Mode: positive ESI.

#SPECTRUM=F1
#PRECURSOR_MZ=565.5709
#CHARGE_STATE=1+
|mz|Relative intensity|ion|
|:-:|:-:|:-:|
|565.5673|14|C36H73N2O2+ (precursor)|
|328.3411|5||
|327.3356|23|C20H43N2O+|
|311.3134|24||
|310.3090|98|C20H40NO+|
|309.3264|27|C20H41N2+|
|299.3043|24|C18H39N2O+|
|283.2828|19||
|282.2782|100|C18H36NO+|
|281.2949|33|C18H37N2+|
Assignment: [M+H]+ of C36H72N2O2; probably N-[2-(hexadecanoylamino)ethyl]octadecanamide, CCCCCCCCCCCCCCCCCC(=O)NCCNC(=O)CCCCCCCCCCCCCCC or a near isomer. Confidence 0.73. Observed at 348 s.
Ranked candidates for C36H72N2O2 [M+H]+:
- N-[2-(hexadecanoylamino)ethyl]octadecanamide, CCCCCCCCCCCCCCCCCC(=O)NCCNC(=O)CCCCCCCCCCCCCCC: 0.73
- something else: 0.27

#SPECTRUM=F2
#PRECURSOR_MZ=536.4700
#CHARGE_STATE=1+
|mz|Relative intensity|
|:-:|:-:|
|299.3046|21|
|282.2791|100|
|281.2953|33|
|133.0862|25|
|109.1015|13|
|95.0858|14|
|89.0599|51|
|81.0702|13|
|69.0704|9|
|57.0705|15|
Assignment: Small ions: 109.1015 C8H13+, 95.0858 C7H11+, 89.0599 C4H9O2+, 81.0702 C6H9+, 69.0704 C5H9+, 57.0705 C4H9+. Formula: undetermined. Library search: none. Observed at 348 s.

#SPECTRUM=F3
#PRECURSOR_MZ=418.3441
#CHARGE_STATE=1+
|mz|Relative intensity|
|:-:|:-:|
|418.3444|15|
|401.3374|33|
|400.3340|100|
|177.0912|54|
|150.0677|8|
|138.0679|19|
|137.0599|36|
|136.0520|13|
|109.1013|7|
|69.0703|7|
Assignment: Precursor loses H2O to 400.3340. Small ions: 109.1013 C8H13+, 69.0703 C5H9+. Ranked ion formulas (unconfirmed): C25H44N3O2+, score 0.16; C23H49NO3P+, score 0.10. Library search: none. Observed at 345 s.

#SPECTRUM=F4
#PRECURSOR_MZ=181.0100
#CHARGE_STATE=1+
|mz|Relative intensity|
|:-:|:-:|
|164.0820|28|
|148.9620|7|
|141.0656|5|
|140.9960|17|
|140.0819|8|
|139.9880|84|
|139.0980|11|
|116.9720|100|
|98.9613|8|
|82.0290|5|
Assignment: Formula: undetermined. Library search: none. Observed at 351 s.

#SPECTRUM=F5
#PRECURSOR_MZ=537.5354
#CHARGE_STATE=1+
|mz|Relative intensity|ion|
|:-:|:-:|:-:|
|299.3053|26|C18H39N2O+|
|283.2828|14||
|283.1752|7||
|282.2784|100|C18H36NO+|
|281.2949|27|C18H37N2+|
|133.0861|10||
|89.0599|21||
|73.0287|16|C3H5O2+|
|71.0860|6|C5H11+|
|57.0705|7|C4H9+|
Assignment: Tentatively N-[2-(hexadecanoylamino)ethyl]hexadecanamide, CCCCCCCCCCCCCCCC(=O)NCCNC(=O)CCCCCCCCCCCCCCC or a related isomer (C34H68N2O2, [M+H]+). Confidence 0.69. Observed at 352 s.
Ranked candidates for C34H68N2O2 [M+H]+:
- N-[2-(hexadecanoylamino)ethyl]hexadecanamide, CCCCCCCCCCCCCCCC(=O)NCCNC(=O)CCCCCCCCCCCCCCC: 0.69
- 2-hexyl-N-[2-(2-hexyldecanoylamino)ethyl]decanamide, CCCCCCCCC(CCCCCC)C(=O)NCCNC(=O)C(CCCCCC)CCCCCCCC: 0.05
- something else: 0.26

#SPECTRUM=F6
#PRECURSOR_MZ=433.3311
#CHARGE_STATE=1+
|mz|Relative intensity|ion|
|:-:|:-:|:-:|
|414.3500|18||
|193.0863|15|C11H13O3+|
|153.0548|100|C8H9O3+|
|151.0754|25|C9H11O2+|
|137.0603|10|C8H9O2+|
|109.1014|11|C8H13+|
|95.0857|14|C7H11+|
|83.0858|13|C6H11+|
|81.0703|11|C6H9+|
|69.0704|15|C5H9+|
Assignment: Tentative composition C27H45O4+. Another ion of the same compound would help confirm this. Confidence 0.89. Observed at 346 s.

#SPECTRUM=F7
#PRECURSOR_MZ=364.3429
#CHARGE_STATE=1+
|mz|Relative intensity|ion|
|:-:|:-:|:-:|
|151.0966|83|C6H15O4+|
|133.0864|28||
|123.1168|9|C9H15+|
|97.1011|10|C7H13+|
|95.0856|13|C7H11+|
|89.0599|100||
|85.1015|27|C6H13+|
|73.0288|56|C3H5O2+|
|71.0860|34|C5H11+|
|57.0704|61|C4H9+|
Assignment: Tentatively 2-[2-(2-tetradecoxyethoxy)ethoxy]ethanol, CCCCCCCCCCCCCCOCCOCCOCCO or a related isomer (C20H42O4, [M+NH4]+). Confidence 0.69. Observed at 344 s.
Ranked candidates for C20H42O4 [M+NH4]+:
- 2-[2-(2-tetradecoxyethoxy)ethoxy]ethanol, CCCCCCCCCCCCCCOCCOCCOCCO: 0.69
- something else: 0.31

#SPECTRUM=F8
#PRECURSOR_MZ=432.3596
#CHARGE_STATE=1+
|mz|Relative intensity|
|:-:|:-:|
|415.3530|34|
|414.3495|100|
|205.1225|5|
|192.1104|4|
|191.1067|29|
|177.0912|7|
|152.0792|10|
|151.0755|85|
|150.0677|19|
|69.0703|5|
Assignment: Precursor loses H2O to 414.3495. Ranked ion formulas (unconfirmed): C26H46N3O2+, score 0.74. Top candidate: [M+H]+ of C26H45N3O2. Under C26H46N3O2+: main product ions: 414.3495 C26H44N3O+, 205.1225 C13H17O2+, 191.1067 C12H15O2+, 177.0912 C11H13O2+, 151.0755 C9H11O2+, 69.0703 C5H9+. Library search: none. Observed at 349 s.

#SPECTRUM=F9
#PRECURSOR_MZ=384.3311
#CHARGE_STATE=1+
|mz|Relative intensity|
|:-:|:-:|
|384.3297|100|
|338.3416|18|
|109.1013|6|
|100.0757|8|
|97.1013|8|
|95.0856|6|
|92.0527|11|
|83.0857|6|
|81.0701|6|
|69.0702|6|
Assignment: Small ions: 109.1013 C8H13+, 97.1013 C7H13+, 95.0856 C7H11+, 83.0857 C6H11+, 81.0701 C6H9+, 69.0702 C5H9+. Ranked ion formulas (unconfirmed): C23H46NOS+, score 0.45. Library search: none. Observed at 346 s.

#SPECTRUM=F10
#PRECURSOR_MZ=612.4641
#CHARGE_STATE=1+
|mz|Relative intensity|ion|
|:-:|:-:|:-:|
|133.0861|36|C6H13O3+|
|109.1015|12|C8H13+|
|95.0857|10|C7H11+|
|89.0600|77|C4H9O2+|
|85.1014|9|C6H13+|
|81.0702|10|C6H9+|
|73.0288|100|C3H5O2+|
|71.0859|34|C5H11+|
|69.0702|22|C5H9+|
|57.0705|25|C4H9+|
Assignment: C31H66NO10+; most likely C31H62O10 as [M+NH4]+. No structure assigned. A better scan would help confirm this. Confidence 0.82. Observed at 347 s.

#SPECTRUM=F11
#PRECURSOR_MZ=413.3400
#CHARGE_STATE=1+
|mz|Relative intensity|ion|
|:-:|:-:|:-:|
|413.3425|23|C28H45O2+ (precursor)|
|205.1224|13|C13H17O2+|
|191.1067|30|C12H15O2+|
|177.0911|14|C11H13O2+|
|165.0912|14|C10H13O2+|
|152.0788|7||
|151.0755|100|C9H11O2+|
|150.0677|7||
|83.0857|7|C6H11+|
|69.0703|11|C5H9+|
Assignment: Tentatively CC(C)=CCCC(C)CCCC(C)=CCCC1(C)CCc2cc(O)c(C)c(C)c2O1 or a related isomer (C28H44O2, [M+H]+). Confidence 0.52. Observed at 349 s.
Ranked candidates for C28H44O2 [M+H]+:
- CC(C)=CCCC(C)CCCC(C)=CCCC1(C)CCc2cc(O)c(C)c(C)c2O1: 0.37
- CC(=CCCC1(C)CCc2c(C)c(O)cc(C)c2O1)CCC=C(C)CCCC(C)C: 0.20
- C=CC(C(C)CCC=C(C)CCCC(C)C)C1(C)CCc2c(C)c(O)cc(C)c2O1: 0.03
- something else: 0.40

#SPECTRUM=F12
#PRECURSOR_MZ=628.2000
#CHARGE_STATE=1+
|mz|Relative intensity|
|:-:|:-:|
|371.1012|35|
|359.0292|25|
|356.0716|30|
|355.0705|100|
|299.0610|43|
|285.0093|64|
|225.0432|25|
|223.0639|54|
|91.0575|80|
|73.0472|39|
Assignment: Reads as siloxane background ion. Confidence 0.95. Observed at 351 s.

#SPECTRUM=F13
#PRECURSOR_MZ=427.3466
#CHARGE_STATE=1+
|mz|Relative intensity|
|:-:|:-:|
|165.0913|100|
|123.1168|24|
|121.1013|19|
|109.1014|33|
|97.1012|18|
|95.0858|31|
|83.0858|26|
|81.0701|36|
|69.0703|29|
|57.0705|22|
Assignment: Small ions: 123.1168 C9H15+, 121.1013 C9H13+, 109.1014 C8H13+, 97.1012 C7H13+, 95.0858 C7H11+, 83.0858 C6H11+, 81.0701 C6H9+, 69.0703 C5H9+, 57.0705 C4H9+. Formula: undetermined. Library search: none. Observed at 347 s.

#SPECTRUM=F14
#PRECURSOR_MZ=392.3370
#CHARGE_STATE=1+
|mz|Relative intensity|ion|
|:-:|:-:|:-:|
|347.3171|4||
|179.0915|13|C7H15O5+|
|151.0968|34|C6H15O4+|
|149.0236|16||
|133.0859|5||
|89.0598|29||
|85.1015|12|C6H13+|
|73.0288|100|C3H5O2+|
|71.0859|22|C5H11+|
|57.0704|24|C4H9+|
Assignment: C21H46NO5+; most likely C21H42O5 as [M+NH4]+. No structure assigned. Confidence 0.77. Observed at 350 s.
Ranked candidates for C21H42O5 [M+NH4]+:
- CCCCCCCCCCCCCCOCCOCCOCCOC=O (in silico): 0.19
- something else: 0.81

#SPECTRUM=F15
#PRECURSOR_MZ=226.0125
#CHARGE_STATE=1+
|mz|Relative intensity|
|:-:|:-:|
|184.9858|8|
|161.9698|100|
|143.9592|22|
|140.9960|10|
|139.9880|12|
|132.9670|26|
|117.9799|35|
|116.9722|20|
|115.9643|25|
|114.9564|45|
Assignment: Reads as inorganic or metal-containing ion. Confidence 0.80. Observed at 347 s.

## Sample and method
Organism or sample type: Mus musculus
Instrument: Q Exactive
Preparation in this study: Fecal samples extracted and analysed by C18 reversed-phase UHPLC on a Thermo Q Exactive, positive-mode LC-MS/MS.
Sample: method: C18 RP UHPLC, Q Exactive, positive mode; strain: C57BL/6N; material: feces; medium: high-fat diet; time: day 4 of sleep disruption; treatment: control (no sleep disruption); latitude and longitude as deposited: 42.06 N, 87.67 W
Title: ONR MouseStudy
